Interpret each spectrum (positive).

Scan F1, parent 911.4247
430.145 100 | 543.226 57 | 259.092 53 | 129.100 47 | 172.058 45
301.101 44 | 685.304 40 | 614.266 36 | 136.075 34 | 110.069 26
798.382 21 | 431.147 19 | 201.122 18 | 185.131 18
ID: No confident formula. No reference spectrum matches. RT = 337 s

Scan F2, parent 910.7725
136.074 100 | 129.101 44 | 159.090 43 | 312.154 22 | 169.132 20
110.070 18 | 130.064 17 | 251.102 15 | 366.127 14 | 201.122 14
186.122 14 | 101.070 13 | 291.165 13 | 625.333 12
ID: Fragments with one fitting formula: 101.070 C4H9N2O+. No confident formula. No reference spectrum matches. RT = 325 s

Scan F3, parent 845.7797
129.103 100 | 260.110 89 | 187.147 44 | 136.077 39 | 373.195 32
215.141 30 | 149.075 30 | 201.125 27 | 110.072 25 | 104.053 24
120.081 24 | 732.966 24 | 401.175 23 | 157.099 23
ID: No confident formula. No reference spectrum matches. RT = 321 s

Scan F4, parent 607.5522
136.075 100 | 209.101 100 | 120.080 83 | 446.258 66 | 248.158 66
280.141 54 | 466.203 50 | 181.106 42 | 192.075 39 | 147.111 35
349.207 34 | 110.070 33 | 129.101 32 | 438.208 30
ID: Fragments with one fitting formula: 147.111 C6H15N2O2+. No confident formula. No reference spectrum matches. RT = 327 s

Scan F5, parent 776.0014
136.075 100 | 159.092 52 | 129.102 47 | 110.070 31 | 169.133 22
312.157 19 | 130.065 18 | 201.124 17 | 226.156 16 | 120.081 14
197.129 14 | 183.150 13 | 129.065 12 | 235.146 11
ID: Fragments with one fitting formula: 130.065 C9H8N+. No confident formula. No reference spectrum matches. RT = 330 s

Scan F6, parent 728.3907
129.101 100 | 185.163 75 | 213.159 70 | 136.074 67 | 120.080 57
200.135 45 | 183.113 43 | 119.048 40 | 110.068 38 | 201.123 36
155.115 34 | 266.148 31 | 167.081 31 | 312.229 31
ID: No confident formula. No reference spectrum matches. RT = 337 s

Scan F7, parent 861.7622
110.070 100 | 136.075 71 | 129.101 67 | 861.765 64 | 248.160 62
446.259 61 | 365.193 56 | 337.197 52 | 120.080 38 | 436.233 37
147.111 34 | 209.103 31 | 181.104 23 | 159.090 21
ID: Fragments with one fitting formula: 147.111 C6H15N2O2+. No confident formula. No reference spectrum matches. RT = 328 s

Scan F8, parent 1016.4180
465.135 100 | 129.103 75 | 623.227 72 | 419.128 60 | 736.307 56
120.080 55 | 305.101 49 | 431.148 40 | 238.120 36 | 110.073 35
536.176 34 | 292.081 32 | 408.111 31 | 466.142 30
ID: No confident formula. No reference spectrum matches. RT = 323 s

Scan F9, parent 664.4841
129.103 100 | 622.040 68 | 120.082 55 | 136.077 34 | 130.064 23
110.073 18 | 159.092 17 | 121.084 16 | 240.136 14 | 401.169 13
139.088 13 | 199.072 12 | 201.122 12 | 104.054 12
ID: Fragments with one fitting formula: 130.064 C9H8N+. No confident formula. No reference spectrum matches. RT = 322 s

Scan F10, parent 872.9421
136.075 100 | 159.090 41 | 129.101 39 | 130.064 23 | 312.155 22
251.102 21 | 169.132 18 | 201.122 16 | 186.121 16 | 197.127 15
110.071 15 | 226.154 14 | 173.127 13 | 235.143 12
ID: No confident formula. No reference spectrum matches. RT = 325 s

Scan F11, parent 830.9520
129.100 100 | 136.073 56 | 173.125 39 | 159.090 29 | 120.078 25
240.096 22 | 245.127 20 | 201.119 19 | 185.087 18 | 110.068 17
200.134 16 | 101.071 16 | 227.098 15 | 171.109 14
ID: Fragments with one fitting formula: 101.071 C4H9N2O+. No confident formula. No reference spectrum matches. RT = 333 s

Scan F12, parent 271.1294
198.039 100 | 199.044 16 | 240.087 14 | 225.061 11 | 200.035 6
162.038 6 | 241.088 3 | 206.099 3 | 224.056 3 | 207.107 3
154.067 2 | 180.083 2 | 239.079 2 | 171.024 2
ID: Losses from the precursor: CH5N to 240.087. Ranked ion formulas (unconfirmed): C13H23N2S2+ (score 0.18, explains 68%). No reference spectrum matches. RT = 324 s

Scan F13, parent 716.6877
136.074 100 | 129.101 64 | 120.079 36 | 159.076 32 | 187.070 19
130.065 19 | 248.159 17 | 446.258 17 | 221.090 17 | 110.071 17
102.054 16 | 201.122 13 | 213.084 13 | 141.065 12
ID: Fragments with one fitting formula: 130.065 C9H8N+, 102.054 C4H8NO2+. No confident formula. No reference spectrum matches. RT = 339 s

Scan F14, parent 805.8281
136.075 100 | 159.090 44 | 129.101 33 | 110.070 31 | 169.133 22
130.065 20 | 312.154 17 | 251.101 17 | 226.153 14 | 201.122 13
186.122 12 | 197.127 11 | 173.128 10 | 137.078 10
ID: Fragments with one fitting formula: 130.065 C9H8N+. No confident formula. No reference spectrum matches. RT = 326 s

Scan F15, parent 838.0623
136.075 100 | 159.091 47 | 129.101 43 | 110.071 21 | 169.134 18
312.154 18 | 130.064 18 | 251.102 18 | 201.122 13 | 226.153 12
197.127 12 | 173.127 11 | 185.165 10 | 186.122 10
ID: Fragments with one fitting formula: 130.064 C9H8N+. No confident formula. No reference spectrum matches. RT = 326 s

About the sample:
Organism or sample type: Homo sapiens
Instrument: maXis
Material: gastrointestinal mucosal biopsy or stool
Method: aqueous extract, maXis
Data set: Human dataset
Repository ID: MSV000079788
